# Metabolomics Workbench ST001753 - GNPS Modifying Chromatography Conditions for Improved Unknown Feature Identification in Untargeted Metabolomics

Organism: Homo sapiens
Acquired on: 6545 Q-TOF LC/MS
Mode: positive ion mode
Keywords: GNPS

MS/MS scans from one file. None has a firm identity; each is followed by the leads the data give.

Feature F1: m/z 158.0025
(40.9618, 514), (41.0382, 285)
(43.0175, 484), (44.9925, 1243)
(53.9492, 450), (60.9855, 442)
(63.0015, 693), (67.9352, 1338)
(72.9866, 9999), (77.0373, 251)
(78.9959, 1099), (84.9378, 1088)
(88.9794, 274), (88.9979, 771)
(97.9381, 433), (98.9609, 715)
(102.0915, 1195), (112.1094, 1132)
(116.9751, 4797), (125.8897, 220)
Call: Reads as inorganic or metal-containing ion. Estimated probability 0.80.

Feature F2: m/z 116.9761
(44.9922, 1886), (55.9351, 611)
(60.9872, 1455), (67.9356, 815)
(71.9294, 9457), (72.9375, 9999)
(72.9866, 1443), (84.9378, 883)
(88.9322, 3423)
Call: Reads as inorganic or metal-containing ion. Estimated probability 0.80.

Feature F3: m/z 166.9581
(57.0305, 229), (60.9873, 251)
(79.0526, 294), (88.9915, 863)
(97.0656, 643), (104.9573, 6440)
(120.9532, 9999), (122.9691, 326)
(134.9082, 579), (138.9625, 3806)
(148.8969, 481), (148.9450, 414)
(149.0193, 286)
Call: Reads as inorganic or metal-containing ion. Estimated probability 0.80.

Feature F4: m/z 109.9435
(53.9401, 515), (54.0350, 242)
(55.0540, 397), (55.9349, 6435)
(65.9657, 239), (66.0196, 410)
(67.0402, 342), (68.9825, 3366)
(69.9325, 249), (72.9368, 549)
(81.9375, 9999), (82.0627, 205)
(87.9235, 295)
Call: Reads as inorganic or metal-containing ion. Estimated probability 0.80.

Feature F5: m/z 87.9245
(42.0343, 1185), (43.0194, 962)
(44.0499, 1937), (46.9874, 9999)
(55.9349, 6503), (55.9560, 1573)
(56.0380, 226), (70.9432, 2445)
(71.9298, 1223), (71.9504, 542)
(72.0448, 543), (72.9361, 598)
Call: Reads as inorganic or metal-containing ion. Estimated probability 0.80.

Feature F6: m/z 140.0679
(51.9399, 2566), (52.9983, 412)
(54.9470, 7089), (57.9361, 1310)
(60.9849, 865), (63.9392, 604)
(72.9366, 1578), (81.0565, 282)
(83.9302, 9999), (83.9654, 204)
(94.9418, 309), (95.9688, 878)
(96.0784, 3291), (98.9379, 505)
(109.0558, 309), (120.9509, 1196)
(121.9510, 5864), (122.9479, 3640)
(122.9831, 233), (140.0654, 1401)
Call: Tentative composition C5H11NNaO2+. This spectrum alone may not be enough to confirm it. Much of the strong signal is not assigned to this ion.

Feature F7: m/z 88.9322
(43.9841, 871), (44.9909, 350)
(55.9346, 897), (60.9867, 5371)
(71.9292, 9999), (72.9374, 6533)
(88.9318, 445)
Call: Reads as inorganic or metal-containing ion. Estimated probability 0.80.

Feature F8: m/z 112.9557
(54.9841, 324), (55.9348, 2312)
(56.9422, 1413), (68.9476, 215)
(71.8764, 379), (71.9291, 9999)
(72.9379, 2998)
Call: Reads as inorganic or metal-containing ion. Estimated probability 0.80.

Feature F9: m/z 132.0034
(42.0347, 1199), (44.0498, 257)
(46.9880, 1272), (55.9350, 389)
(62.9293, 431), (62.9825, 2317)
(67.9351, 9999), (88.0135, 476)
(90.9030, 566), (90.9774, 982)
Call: Reads as inorganic or metal-containing ion. Estimated probability 0.80.

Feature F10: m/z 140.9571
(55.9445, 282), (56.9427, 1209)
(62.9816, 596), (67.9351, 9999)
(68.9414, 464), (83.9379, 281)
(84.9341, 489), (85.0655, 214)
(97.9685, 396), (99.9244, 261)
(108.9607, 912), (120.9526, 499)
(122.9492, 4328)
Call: Reads as inorganic or metal-containing ion. Estimated probability 0.80.

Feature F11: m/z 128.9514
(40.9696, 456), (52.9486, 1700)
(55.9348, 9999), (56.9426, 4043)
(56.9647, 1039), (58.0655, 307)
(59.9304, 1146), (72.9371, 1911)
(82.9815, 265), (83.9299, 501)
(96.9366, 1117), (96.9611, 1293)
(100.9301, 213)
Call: Reads as inorganic or metal-containing ion. Estimated probability 0.80.

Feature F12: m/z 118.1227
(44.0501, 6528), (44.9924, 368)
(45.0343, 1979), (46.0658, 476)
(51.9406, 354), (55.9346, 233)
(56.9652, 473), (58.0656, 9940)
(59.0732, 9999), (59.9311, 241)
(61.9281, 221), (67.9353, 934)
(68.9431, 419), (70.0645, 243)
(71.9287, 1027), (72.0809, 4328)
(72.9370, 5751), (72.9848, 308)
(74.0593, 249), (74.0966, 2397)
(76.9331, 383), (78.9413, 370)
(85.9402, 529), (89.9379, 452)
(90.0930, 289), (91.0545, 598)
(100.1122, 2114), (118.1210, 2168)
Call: [M+H]+ of C6H15NO, probably N,N-Diethylethanolamine, CCN(CC)CCO. Estimated probability 0.83.
Structure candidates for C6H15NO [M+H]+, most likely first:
  83% N,N-Diethylethanolamine, CCN(CC)CCO
  17% not listed
Peak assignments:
  m/z 118.1210 C6H16NO+ precursor
  m/z 100.1122 C6H14N+ loss of H2O
  m/z 74.0966 C4H12N+ loss of C2H4O
  m/z 72.0809 C4H10N+ loss of C2H6O
  m/z 58.0656 C3H8N+ loss of C3H8O
  m/z 46.0658 C2H8N+ loss of C4H8O
  m/z 45.0343 C2H5O+ loss of C4H11N
  m/z 44.0501 C2H6N+ loss of C4H10O

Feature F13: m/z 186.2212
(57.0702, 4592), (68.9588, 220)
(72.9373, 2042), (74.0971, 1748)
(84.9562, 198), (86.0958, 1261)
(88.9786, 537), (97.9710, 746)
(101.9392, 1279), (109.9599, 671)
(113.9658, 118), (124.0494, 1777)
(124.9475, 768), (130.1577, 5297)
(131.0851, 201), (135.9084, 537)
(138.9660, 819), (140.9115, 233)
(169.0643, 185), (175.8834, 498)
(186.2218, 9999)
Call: Ion formula C12H28N+; adduct and structure open.

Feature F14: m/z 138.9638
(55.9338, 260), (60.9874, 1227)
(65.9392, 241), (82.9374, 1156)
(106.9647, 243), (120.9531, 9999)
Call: Reads as inorganic or metal-containing ion. Estimated probability 0.80.

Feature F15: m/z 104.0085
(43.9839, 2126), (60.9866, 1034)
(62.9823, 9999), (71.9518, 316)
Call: Reads as inorganic or metal-containing ion. Estimated probability 0.80.

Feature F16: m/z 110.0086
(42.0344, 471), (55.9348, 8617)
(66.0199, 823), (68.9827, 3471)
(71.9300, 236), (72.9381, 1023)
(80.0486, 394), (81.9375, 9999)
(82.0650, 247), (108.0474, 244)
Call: Reads as inorganic or metal-containing ion. Estimated probability 0.80.
